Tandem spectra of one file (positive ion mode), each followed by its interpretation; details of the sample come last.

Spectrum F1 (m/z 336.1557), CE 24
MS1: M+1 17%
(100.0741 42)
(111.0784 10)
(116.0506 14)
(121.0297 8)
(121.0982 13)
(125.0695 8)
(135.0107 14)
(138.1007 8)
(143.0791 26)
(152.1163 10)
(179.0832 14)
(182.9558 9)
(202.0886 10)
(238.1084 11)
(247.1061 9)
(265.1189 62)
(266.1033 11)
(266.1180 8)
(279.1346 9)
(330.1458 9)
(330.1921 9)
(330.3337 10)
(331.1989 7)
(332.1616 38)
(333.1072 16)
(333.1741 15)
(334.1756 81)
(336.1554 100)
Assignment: Fragments with one fitting formula: 152.1163 C8H14N3+, 138.1007 C7H12N3+. Retention 1057 s.

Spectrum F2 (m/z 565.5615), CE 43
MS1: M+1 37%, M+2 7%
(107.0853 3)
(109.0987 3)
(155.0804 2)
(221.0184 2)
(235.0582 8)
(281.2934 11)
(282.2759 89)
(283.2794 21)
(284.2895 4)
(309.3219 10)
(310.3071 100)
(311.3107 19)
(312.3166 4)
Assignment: Tentatively N-[2-(hexadecanoylamino)ethyl]octadecanamide, CCCCCCCCCCCCCCCCCC(=O)NCCNC(=O)CCCCCCCCCCCCCCC or a related isomer (C36H72N2O2, [M+H]+). Likely class: Fatty Acyls. Estimated probability 0.66. Retention 1060 s.
Ranked candidates for C36H72N2O2 [M+H]+: N-[2-(hexadecanoylamino)ethyl]octadecanamide, CCCCCCCCCCCCCCCCCC(=O)NCCNC(=O)CCCCCCCCCCCCCCC: 0.66; something else: 0.34
Peak assignments: 310.3071 C20H40NO+; 282.2759 C18H36NO+; 281.2934 C18H37N2+

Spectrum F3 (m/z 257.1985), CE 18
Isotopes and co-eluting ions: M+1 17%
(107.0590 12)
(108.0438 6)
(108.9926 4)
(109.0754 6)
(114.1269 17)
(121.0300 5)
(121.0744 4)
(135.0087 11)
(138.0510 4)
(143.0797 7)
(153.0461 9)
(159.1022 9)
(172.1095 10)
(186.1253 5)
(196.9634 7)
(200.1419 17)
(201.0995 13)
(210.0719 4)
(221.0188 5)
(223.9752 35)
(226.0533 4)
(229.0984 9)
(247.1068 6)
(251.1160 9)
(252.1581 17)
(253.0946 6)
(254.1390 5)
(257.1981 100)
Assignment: Fragments with one fitting formula: 121.0744 C7H9N2+, 114.1269 C7H16N+, 109.0754 C6H9N2+, 107.0590 C6H7N2+. Retention 1056 s.

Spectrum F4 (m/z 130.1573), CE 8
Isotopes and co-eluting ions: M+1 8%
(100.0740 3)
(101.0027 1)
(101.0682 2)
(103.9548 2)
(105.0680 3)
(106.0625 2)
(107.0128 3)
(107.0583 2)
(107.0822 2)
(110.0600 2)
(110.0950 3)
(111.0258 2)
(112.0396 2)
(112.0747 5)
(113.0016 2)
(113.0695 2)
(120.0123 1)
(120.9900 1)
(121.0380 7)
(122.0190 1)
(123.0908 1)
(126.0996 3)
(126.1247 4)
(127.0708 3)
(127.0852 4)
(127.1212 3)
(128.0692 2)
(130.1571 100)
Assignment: Tentative composition C8H20N+. May be an in-source fragment. Retention 1056 s.

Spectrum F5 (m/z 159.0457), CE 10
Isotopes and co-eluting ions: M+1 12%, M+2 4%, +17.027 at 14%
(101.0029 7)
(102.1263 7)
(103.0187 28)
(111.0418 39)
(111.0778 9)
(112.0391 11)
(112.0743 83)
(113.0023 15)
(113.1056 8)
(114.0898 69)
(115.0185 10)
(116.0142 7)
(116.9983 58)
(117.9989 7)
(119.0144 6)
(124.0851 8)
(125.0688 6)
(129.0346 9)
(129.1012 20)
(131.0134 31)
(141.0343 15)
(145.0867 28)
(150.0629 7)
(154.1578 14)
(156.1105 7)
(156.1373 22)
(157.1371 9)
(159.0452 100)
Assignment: Mass differences fit H2O to 141.0343, C2H4 to 131.0134, C3H6 to 116.9983, CH4S to 111.0418. Retention 1058 s.

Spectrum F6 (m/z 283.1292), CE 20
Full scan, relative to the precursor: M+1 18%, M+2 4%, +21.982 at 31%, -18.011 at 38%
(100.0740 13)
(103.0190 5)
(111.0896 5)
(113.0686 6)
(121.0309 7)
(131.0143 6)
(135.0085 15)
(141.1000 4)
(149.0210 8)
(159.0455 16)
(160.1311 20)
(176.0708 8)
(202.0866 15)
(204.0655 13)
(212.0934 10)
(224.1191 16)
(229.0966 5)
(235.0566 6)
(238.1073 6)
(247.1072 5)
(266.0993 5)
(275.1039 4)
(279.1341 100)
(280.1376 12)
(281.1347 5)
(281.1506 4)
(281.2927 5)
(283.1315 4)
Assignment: Tentative composition C10H23N2O5S+. This scan alone may not settle the call. Some main peaks are unassigned, so the spectrum may be mixed. Retention 1057 s.

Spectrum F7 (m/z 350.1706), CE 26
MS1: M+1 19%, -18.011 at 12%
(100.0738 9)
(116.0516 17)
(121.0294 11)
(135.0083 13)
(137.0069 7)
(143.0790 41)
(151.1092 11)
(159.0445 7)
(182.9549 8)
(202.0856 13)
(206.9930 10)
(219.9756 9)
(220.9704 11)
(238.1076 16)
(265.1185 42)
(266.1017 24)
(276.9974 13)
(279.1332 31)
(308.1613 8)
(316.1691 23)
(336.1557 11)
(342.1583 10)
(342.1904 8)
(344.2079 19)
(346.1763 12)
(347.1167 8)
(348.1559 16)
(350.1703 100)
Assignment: Mass differences fit C2H2O to 308.1613. Retention 1055 s.

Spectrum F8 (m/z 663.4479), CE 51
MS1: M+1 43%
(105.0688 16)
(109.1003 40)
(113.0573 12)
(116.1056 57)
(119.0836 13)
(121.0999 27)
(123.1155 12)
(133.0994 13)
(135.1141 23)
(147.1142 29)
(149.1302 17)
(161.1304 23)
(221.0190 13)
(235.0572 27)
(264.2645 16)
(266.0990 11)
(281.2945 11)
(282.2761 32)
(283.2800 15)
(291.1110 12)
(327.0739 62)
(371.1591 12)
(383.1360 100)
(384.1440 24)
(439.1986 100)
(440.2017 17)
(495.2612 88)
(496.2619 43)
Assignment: Tentative composition C42H64O4P+. Estimated probability 0.86. Retention 1056 s.
Ranked candidates for C42H63O4P [M+H]+: Tris(2,4-di-tert-butylphenyl)phosphate, CC(C)(C)c1ccc(OP(=O)(Oc2ccc(C(C)(C)C)cc2C(C)(C)C)Oc2ccc(C(C)(C)C)cc2C(C)(C)C)c(C(C)(C)C)c1: 0.20; something else: 0.80
Peak assignments: 495.2612 C30H40O4P+; 439.1986 C26H32O4P+; 384.1440 C22H25O4P+•; 383.1360 C22H24O4P+; 327.0739 C18H16O4P+; 291.1110 C16H20O3P+; 161.1304 C12H17+; 133.0994 C10H13+; 123.1155 C9H15+; 121.0999 C9H13+; 119.0836 C9H11+; 109.1003 C8H13+; 105.0688 C8H9+

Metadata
Organism: Homo sapiens
Mass spectrometer: Agilent 6550 QTOF
Sample metadata: material: follicular fluid; method: HILIC positive mode; fertility status: Control; sample source: Follicular fluid
Dataset: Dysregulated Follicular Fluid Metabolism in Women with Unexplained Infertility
